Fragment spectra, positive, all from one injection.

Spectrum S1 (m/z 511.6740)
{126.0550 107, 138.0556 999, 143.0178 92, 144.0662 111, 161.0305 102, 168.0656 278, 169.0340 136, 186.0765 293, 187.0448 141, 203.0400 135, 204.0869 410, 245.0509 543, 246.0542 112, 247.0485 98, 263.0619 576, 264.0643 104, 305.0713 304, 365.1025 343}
Small ions: 144.0662 C6H10NO3+, 138.0556 C7H8NO2+. Elutes at 0.2 min.

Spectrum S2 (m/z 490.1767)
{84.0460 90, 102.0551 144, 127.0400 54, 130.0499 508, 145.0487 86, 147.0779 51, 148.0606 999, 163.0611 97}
Likely magnesium adduct ion: MgC17H30N4O11+. Elutes at 0.3 min.

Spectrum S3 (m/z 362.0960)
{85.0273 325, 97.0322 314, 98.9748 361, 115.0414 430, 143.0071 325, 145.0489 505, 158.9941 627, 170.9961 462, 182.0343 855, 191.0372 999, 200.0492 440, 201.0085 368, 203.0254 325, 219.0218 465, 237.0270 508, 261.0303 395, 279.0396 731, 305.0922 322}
Neutral losses: C6H12O6 to 182.0343. Elutes at 0.9 min.

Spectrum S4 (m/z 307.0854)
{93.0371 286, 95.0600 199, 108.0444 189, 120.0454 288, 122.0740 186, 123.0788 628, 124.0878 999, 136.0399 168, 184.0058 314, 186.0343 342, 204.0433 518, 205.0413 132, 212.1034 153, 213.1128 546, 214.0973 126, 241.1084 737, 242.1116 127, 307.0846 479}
[M+H]+ of C13H14N4O3S; best candidate, uncertain: Cc1cc(C)nc(NS(=O)(=O)c2ccc(NC=O)cc2)n1. Class: Benzene and substituted derivatives. Elutes at 2.6 min.
Structure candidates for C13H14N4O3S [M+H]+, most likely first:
  Cc1cc(C)nc(NS(=O)(=O)c2ccc(NC=O)cc2)n1 (70%)
  something else (30%)
Annotated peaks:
  307.0846 = precursor
  241.1084 = C13H13N4O+ (H2O2S lost)
  214.0973 = C12H12N3O+ (CH3NO2S lost)
  213.1128 = C12H13N4+ (CH2O3S lost)
  186.0343 = C6H8N3O2S+
  184.0058 = C7H6NO3S+
  136.0399 = C7H6NO2+
  124.0878 = C6H10N3+
  123.0788 = C6H9N3+•
  120.0454 = C7H6NO+
  108.0444 = C6H6NO+
  95.0600 = C5H7N2+
  93.0371 = C3H9OS+

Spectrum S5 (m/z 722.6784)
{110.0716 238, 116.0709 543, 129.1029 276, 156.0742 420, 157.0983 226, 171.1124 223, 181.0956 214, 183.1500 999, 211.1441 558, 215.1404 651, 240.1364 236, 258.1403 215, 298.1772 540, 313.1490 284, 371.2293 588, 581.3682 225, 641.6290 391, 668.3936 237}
Small ions: 129.1029 C6H13N2O+, 116.0709 C5H10NO2+. Elutes at 3.3 min.

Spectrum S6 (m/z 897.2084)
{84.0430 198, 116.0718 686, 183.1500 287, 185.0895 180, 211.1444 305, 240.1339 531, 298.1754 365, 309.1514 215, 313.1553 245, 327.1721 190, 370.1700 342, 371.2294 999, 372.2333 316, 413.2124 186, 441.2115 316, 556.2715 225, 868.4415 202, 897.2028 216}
Small ions: 116.0718 C5H10NO2+. Elutes at 3.4 min.

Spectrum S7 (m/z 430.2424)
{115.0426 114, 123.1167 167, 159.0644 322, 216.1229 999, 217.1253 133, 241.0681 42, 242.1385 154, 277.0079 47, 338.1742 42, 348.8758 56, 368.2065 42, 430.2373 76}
[M+H]+ of C21H35NO8, probably COC(=O)CCC(=O)OCCN1C(C)(C)CC(OC(=O)CCC(=O)OC)CC1(C)C. Elutes at 3.4 min.
Structure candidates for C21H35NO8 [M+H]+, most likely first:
  COC(=O)CCC(=O)OCCN1C(C)(C)CC(OC(=O)CCC(=O)OC)CC1(C)C (75%)
  something else (25%)
Annotated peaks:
  368.2065 = C19H30NO6+ (C2H6O2 lost)
  242.1385 = C12H20NO4+
  216.1229 = C10H18NO4+
  159.0644 = C7H11O4+ from *CCOC(=O)CCC(=O)OC
  123.1167 = C9H15+
  115.0426 = C8H5N+•

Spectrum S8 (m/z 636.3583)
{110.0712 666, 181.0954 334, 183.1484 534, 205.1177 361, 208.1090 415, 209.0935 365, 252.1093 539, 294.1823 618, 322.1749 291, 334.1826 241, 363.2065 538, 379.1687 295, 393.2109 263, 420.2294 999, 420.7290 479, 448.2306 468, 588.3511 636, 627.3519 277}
Small ions: 110.0712 C5H8N3+. Often a marker: 110.0712 (histidine immonium); isomers are possible. Elutes at 3.4 min.

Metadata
Organism or sample type: Homo sapiens
Instrument: maXis
Sample metadata: method: positive ESI, C18 RP-UPLC, maXis Impact, 10 uL injection; clinical group: healthy; extract: methanol-water (4:1); material: breast milk
